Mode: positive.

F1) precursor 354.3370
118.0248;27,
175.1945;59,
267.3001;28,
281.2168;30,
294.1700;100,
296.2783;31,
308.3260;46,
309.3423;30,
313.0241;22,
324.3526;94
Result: Tentative composition C22H44NO2+. Some main peaks are unassigned, so the spectrum may be mixed. Retention time: 870 s.

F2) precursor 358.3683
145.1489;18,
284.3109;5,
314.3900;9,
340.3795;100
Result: Tentative composition C22H48NO2+. Some main peaks are unassigned, so the spectrum may be mixed. Retention time: 873 s.

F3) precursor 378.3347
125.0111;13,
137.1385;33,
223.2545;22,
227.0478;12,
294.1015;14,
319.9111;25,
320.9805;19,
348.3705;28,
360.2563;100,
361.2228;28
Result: Ion formula C22H45NNaO2+; adduct and structure open. Another ion of the same compound would help confirm this. Some main peaks are unassigned, so the spectrum may be mixed. Retention time: 874 s.

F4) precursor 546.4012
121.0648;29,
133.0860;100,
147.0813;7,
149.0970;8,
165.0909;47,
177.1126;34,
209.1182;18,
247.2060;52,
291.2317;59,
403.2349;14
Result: [M+NH4]+ of C29H52O8; a weak lead is CCCCCCCCCc1ccc(OCCOCCOCCOCCOCCOCCOCCO)cc1 or something close to it. Estimated probability 0.51. Retention time: 877 s.
Peak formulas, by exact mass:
121.0648 C8H9O+
147.0813 C10H11O+
149.0970 C10H13O+
165.0909 C10H13O2+
209.1182 C12H17O3+
247.2060 C17H27O+
291.2317 C19H31O2+
Structure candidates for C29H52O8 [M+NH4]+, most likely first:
CCCCCCCCCc1ccc(OCCOCCOCCOCCOCCOCCOCCO)cc1 0.21
CCCCCCC(C)(C)c1ccc(OCCOCCOCCOCCOCCOCCOCCO)cc1 0.17
none of these 0.62

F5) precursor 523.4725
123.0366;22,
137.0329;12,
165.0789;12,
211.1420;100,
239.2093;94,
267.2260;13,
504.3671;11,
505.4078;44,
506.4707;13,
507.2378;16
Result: Ion formula C33H63O4+; adduct and structure open. A better scan would help confirm this. Some main peaks are unassigned, so the spectrum may be mixed. Retention time: 880 s.

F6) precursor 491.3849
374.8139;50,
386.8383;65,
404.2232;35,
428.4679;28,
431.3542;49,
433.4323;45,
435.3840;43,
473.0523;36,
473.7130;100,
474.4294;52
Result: Tentative composition C29H51N2O4+. A better scan would help confirm this. Some main peaks are unassigned, so the spectrum may be mixed. Retention time: 882 s.

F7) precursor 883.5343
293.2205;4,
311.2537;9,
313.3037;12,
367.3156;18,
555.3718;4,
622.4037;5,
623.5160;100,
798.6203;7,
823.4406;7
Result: Tentatively the lipid PI 38:6 (C47H79O13P, [M+H]+). Estimated probability 0.58. Retention time: 888 s.
Peak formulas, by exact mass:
623.5160 C38H72O4P+

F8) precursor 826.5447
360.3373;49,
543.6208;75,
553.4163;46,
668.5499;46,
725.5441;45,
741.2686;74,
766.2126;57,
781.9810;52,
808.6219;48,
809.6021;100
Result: Tentative composition C41H81NO13P+. Another ion of the same compound would help confirm this. Some main peaks are unassigned, so the spectrum may be mixed. Retention time: 889 s.

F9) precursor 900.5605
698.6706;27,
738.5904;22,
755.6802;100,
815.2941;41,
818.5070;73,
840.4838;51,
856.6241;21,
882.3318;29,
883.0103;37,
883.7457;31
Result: Tentative composition C47H83NO13P+. Another ion of the same compound would help confirm this. Some main peaks are unassigned, so the spectrum may be mixed. Retention time: 893 s.

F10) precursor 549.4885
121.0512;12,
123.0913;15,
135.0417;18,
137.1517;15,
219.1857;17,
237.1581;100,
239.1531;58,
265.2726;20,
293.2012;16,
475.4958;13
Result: Ion formula C35H65O4+; adduct and structure open. A better scan would help confirm this. Some main peaks are unassigned, so the spectrum may be mixed. Retention time: 894 s.

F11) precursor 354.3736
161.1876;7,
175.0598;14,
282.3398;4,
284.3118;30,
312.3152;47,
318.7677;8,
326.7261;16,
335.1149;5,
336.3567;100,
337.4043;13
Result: Tentative composition C23H48NO+. A better scan would help confirm this. Some main peaks are unassigned, so the spectrum may be mixed. Retention time: 897 s.

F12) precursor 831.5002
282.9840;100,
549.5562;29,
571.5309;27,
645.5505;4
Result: Tentative composition C41H77NaO13P+. A better scan would help confirm this. Retention time: 900 s.

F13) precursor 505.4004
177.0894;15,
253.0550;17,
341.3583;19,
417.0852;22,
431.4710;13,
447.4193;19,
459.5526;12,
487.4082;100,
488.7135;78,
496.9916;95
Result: Tentative composition C30H53N2O4+. A better scan would help confirm this. Some main peaks are unassigned, so the spectrum may be mixed. Retention time: 900 s.

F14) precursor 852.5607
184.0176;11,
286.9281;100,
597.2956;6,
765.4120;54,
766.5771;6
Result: Tentative composition C43H83NO13P+. Another ion of the same compound would help confirm this. Retention time: 902 s.

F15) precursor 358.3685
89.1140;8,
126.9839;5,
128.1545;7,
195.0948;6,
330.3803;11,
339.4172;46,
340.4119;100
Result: Tentative composition C22H48NO2+. Retention time: 904 s.

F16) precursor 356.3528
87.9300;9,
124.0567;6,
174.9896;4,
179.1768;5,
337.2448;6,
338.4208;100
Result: Tentative composition C22H46NO2+. Some main peaks are unassigned, so the spectrum may be mixed. Retention time: 906 s.

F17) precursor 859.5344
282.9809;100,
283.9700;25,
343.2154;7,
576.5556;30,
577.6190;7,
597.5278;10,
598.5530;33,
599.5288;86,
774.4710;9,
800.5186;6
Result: Tentative composition C45H80O13P+. A better scan would help confirm this. Retention time: 910 s.

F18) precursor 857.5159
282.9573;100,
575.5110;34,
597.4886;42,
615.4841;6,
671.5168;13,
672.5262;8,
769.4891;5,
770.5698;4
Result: Tentative composition C43H79NaO13P+. A better scan would help confirm this. Retention time: 912 s.

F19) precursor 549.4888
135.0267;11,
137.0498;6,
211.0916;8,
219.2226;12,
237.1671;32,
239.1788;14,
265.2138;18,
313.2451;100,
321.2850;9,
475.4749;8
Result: Ion formula C35H65O4+; adduct and structure open. A better scan would help confirm this. Some main peaks are unassigned, so the spectrum may be mixed. Retention time: 915 s.

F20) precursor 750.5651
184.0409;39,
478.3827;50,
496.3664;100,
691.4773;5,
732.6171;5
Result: Tentative composition C40H81NO9P+. A better scan would help confirm this. Some main peaks are unassigned, so the spectrum may be mixed. Retention time: 920 s.

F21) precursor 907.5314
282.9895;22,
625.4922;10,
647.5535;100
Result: Likely formula C47H81O13P ([M+Na]+, ion C47H81NaO13P+). Class: Glycerophospholipids. A better scan would help confirm this. Estimated probability 0.91. Retention time: 932 s.

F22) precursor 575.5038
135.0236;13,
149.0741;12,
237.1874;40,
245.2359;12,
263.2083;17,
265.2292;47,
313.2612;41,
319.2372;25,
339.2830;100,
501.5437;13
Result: Tentative composition C37H67O4+. A better scan would help confirm this. Some main peaks are unassigned, so the spectrum may be mixed. Retention time: 936 s.

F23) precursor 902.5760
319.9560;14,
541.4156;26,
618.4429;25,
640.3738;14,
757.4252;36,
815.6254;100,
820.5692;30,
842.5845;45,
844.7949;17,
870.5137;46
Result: Tentative composition C47H85NO13P+. Another ion of the same compound would help confirm this. Retention time: 937 s.

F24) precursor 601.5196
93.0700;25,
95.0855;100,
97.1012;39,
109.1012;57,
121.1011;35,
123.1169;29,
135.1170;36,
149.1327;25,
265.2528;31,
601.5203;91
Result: Likely formula C39H70O5 ([M+H-H2O]+, ion C39H69O4+). Estimated probability 0.83. Retention time: 937 s.
Peak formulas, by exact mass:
93.0700 C7H9+
95.0855 C7H11+
97.1012 C7H13+
109.1012 C8H13+
121.1011 C9H13+
123.1169 C9H15+
135.1170 C10H15+
149.1327 C11H17+
265.2528 C18H33O+
601.5203 precursor

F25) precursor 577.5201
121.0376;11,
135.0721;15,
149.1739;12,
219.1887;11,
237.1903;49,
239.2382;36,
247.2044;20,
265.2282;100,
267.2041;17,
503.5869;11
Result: Tentative composition C37H69O4+. Some main peaks are unassigned, so the spectrum may be mixed. Retention time: 939 s.

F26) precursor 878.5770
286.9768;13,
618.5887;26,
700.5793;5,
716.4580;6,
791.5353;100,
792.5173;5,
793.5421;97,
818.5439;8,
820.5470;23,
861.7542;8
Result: Tentative composition C45H85NO13P+. A better scan would help confirm this. Retention time: 942 s.

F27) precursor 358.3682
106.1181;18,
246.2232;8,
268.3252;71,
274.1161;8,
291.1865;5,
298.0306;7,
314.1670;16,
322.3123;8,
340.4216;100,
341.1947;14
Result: Tentative composition C22H48NO2+. Some main peaks are unassigned, so the spectrum may be mixed. Retention time: 943 s.

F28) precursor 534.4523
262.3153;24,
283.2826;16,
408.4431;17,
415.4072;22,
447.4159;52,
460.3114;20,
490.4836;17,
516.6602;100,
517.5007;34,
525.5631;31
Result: Tentative composition C33H60NO4+. A better scan would help confirm this. Some main peaks are unassigned, so the spectrum may be mixed. Retention time: 944 s.

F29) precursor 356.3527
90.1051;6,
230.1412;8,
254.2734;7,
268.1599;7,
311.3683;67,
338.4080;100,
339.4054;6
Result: Tentative composition C22H46NO2+. Some main peaks are unassigned, so the spectrum may be mixed. Retention time: 946 s.

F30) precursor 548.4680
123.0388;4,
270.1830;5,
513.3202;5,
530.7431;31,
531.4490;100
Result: Tentative composition C34H62NO4+. Retention time: 950 s.

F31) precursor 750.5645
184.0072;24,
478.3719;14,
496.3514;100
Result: Tentative composition C40H81NO9P+. A better scan would help confirm this. Estimated probability 0.80. Retention time: 954 s.

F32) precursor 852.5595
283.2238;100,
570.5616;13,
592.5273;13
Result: Tentative composition C43H83NO13P+. A better scan would help confirm this. Some main peaks are unassigned, so the spectrum may be mixed. Retention time: 956 s.

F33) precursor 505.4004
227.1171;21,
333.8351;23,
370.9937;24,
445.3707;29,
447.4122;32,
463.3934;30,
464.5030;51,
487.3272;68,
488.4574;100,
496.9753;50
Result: Tentative composition C30H53N2O4+. A better scan would help confirm this. Some main peaks are unassigned, so the spectrum may be mixed. Retention time: 958 s.

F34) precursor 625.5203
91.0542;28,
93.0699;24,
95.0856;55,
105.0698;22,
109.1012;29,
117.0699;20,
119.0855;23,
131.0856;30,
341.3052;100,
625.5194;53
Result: Tentative composition C41H69O4+. Retention time: 960 s.
Peak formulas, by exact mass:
91.0542 C7H7+
93.0699 C7H9+
95.0856 C7H11+
105.0698 C8H9+
109.1012 C8H13+
117.0699 C9H9+
119.0855 C9H11+
131.0856 C10H11+
341.3052 C21H41O3+
625.5194 precursor

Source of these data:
Organism or sample type: Homo sapiens
MS platform: LTQ Orbitrap Velos
Sample: material: cells; time: 48 h; treatment: viral protein ORF3a plasmid; strain: HEK293T
Project: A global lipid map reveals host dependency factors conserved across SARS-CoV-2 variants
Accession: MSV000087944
